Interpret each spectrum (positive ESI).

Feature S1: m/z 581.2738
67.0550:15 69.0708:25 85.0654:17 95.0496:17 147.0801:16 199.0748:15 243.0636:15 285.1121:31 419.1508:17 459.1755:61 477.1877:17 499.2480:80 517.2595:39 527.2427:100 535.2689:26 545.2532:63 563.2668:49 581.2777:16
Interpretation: C33H41O9+; most likely C33H40O9 as [M+H]+. No structure assigned. Observed at 3.7 min.
Annotated peaks: 67.0550 = C5H7+; 69.0708 = C5H9+; 85.0654 = C5H9O+; 95.0496 = C6H7O+; 147.0801 = C10H11O+; 199.0748 = C13H11O2+; 285.1121 = C17H17O4+; 419.1508 = C25H23O6+; 499.2480 = C32H35O5+ (CH6O4 lost); 517.2595 = C32H37O6+ (CH2O2 + H2O lost); 527.2427 = C33H35O6+ (3 H2O lost); 535.2689 = C32H39O7+ (CH2O2 lost); 545.2532 = C33H37O7+ (2 H2O lost); 563.2668 = C33H39O8+ (H2O lost); 581.2777 = C33H41O9+ (precursor)

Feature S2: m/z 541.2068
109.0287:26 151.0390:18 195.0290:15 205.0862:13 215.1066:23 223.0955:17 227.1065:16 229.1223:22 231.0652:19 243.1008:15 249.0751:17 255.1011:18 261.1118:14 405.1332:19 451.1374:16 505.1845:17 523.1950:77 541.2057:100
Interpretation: Ion formula probably C29H33O10+. Observed at 3.7 min.
Annotated peaks: 109.0287 = C6H5O2+; 151.0390 = C8H7O3+; 195.0290 = C9H7O5+; 205.0862 = C12H13O3+; 215.1066 = C14H15O2+; 227.1065 = C15H15O2+; 229.1223 = C15H17O2+; 231.0652 = C13H11O4+; 243.1008 = C15H15O3+; 249.0751 = C13H13O5+; 255.1011 = C16H15O3+; 261.1118 = C15H17O4+; 405.1332 = C24H21O6+; 451.1374 = C25H23O8+ (C4H10O2 lost); 505.1845 = C29H29O8+ (2 H2O lost); 523.1950 = C29H31O9+ (H2O lost); 541.2057 = C29H33O10+ (precursor)

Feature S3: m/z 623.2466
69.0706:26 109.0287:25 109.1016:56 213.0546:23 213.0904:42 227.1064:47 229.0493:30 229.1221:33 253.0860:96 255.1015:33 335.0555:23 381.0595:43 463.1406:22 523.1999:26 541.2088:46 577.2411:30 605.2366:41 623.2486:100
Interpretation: Candidate ion formulas, none certain: C29H39N2O13+ 0.44; C32H40NaO11+ 0.32. Neutral losses: H2O to 605.2366, CH2O2 to 577.2411. Small ions: 109.1016 C8H13+, 69.0706 C5H9+. Observed at 3.7 min.

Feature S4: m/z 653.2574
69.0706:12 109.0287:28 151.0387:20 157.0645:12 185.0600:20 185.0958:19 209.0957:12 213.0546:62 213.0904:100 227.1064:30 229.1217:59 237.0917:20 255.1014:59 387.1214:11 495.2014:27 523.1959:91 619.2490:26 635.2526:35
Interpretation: Candidate ion formulas, none certain: C35H41O12+ 0.20. Small ions: 69.0706 C5H9+. Observed at 3.7 min.

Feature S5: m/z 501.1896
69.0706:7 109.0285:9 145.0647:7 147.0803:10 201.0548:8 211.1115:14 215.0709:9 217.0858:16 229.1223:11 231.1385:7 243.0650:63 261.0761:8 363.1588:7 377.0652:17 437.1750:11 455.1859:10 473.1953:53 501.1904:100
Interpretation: Likely calcium adduct ion: CaC18H38N2O9Cl+. Observed at 3.7 min.

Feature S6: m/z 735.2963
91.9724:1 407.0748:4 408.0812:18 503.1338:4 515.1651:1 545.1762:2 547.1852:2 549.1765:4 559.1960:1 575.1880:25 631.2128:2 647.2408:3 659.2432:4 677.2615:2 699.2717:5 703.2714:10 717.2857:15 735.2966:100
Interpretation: Neutral losses: H2O to 717.2857, CH4O to 703.2714. Observed at 3.8 min.

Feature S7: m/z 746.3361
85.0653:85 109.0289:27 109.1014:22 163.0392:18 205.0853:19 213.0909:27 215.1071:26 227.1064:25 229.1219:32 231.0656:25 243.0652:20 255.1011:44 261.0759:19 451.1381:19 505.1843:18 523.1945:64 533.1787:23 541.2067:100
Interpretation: Small ions: 109.1014 C8H13+, 109.0289 C6H5O2+, 85.0653 C5H9O+. Observed at 3.8 min.

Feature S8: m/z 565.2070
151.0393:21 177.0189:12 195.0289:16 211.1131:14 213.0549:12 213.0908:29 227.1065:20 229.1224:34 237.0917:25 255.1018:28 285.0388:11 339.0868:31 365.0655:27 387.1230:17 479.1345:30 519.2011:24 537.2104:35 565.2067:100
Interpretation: Ion formula probably C31H33O10+. Observed at 3.8 min.
Annotated peaks: 151.0393 = C8H7O3+; 177.0189 = C9H5O4+; 195.0289 = C9H7O5+; 211.1131 = C15H15O+; 213.0549 = C13H9O3+; 213.0908 = C14H13O2+; 227.1065 = C15H15O2+; 229.1224 = C15H17O2+; 237.0917 = C16H13O2+; 255.1018 = C16H15O3+; 285.0388 = C15H9O6+; 339.0868 = C19H15O6+; 365.0655 = C20H13O7+; 387.1230 = C24H19O5+; 479.1345 = C26H23O9+ (C5H10O lost); 519.2011 = C30H31O8+ (CH2O2 lost); 537.2104 = C30H33O9+ (CO lost); 565.2067 = C31H33O10+ (precursor)

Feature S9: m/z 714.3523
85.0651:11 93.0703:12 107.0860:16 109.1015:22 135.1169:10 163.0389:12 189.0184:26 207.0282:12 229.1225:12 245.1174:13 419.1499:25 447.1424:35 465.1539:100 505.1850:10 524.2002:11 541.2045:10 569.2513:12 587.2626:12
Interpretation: Small ions: 135.1169 C10H15+, 109.1015 C8H13+, 107.0860 C8H11+, 93.0703 C7H9+, 85.0651 C5H9O+. Observed at 3.9 min.

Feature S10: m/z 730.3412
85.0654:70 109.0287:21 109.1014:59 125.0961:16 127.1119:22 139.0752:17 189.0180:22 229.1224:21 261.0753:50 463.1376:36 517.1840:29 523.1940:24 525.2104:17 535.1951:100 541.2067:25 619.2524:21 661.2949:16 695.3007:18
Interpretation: Small ions: 109.1014 C8H13+, 85.0654 C5H9O+. Observed at 3.9 min.

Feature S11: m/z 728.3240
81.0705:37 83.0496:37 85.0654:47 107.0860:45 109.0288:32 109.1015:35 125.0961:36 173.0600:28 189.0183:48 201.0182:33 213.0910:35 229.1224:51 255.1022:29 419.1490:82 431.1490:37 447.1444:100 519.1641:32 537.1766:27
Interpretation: Candidate ion formulas, none certain: C45H46NO8+ 0.17. Small ions: 109.1015 C8H13+, 109.0288 C6H5O2+, 107.0860 C8H11+, 85.0654 C5H9O+, 83.0496 C5H7O+, 81.0705 C6H9+. Observed at 3.9 min.

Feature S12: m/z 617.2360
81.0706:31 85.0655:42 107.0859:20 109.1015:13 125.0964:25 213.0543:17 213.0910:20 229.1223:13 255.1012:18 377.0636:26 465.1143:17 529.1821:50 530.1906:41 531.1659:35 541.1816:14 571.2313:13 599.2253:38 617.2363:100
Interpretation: Candidate ion formulas, none certain: C33H38NaO10+ 0.37; C30H37N2O12+ 0.24. Neutral losses: H2O to 599.2253, CH2O2 to 571.2313. Small ions: 109.1015 C8H13+, 107.0859 C8H11+, 85.0655 C5H9O+, 81.0706 C6H9+. Observed at 3.9 min.

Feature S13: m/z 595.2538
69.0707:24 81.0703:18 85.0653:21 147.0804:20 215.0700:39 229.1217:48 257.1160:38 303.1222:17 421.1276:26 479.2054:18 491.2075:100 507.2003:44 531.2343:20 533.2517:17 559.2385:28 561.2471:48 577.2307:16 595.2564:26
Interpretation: Ion formula probably C33H39O10+. Observed at 3.9 min.
Annotated peaks: 69.0707 = C5H9+; 81.0703 = C6H9+; 85.0653 = C5H9O+; 147.0804 = C10H11O+; 215.0700 = C13H11O3+; 229.1217 = C15H17O2+; 303.1222 = C17H19O5+; 421.1276 = C24H21O7+; 479.2054 = C28H31O7+; 491.2075 = C29H31O7+; 507.2003 = C29H31O8+ (C4H8O2 lost); 533.2517 = C32H37O7+ (CH2O3 lost); 595.2564 = C33H39O10+ (precursor)

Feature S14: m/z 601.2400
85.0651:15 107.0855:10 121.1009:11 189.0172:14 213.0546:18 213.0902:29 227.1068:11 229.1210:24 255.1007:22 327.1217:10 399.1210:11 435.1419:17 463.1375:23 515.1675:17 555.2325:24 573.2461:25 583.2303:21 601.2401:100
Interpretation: Neutral losses: H2O to 583.2303, CO to 573.2461. Small ions: 121.1009 C9H13+, 107.0855 C8H11+, 85.0651 C5H9O+. Observed at 3.9 min.

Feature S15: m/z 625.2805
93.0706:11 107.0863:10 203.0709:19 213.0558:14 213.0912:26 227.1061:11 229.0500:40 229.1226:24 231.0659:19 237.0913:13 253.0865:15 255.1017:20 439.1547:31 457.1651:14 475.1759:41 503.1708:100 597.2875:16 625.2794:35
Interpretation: Ion formula probably C38H41O8+. Observed at 3.9 min.
Annotated peaks: 93.0706 = C7H9+; 107.0863 = C8H11+; 203.0709 = C12H11O3+; 213.0558 = C13H9O3+; 213.0912 = C14H13O2+; 227.1061 = C15H15O2+; 229.0500 = C13H9O4+; 229.1226 = C15H17O2+; 231.0659 = C13H11O4+; 237.0913 = C16H13O2+; 253.0865 = C16H13O3+; 255.1017 = C16H15O3+; 439.1547 = C28H23O5+; 457.1651 = C28H25O6+; 475.1759 = C28H27O7+; 503.1708 = C29H27O8+; 597.2875 = C37H41O7+ (CO lost); 625.2794 = C38H41O8+ (precursor)
Candidates for C38H40O8 [M+H]+, with the chance of each: gaudichaudiic acid G, C=CC(C)(C)c1c2c(c(O)c3c1OC(C)(C)c1ccc(C)cc1-3)C(=O)C1=CC3CC4C(C)(C)OC(CC=C(C)C(=O)O)(C3=O)C14O2, p=0.20; C=CC(C)(C)c1cc2cc3c(cc2oc1=O)OC(C)(C)C(O)C3Oc1c2c(c(C(C)(C)C=C)c3oc(=O)ccc13)OC(C)(C)C=C2, p=0.03; not listed, p=0.77

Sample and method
Organism or sample type: Garcinia hanburyi
MS platform: Q Exactive
Run details: extract: ethyl acetate (100%); material: leaves; method: Q Exactive, reverse phase C18, ESI positive
Project: sdiv ecometabolomics toydataset
